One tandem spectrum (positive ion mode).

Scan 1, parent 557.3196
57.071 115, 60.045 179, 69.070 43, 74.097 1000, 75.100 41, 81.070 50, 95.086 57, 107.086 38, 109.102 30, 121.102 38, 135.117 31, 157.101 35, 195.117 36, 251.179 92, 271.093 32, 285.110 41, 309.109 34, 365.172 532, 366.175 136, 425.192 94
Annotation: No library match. No formula scored well. Fragments with one fitting formula: 95.086 C7H11+, 81.070 C6H9+. Elutes at 9.2 min.

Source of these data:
Source given for the study: environmental samples
Acquired on: Q Exactive HF
Preparation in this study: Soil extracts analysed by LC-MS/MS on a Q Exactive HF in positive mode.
Run details: setting: forest; material: forest soil; method: positive mode LC-MS/MS, Q Exactive HF
Data set: Tuebingen Forest Soil Meta-Metabolome
MassIVE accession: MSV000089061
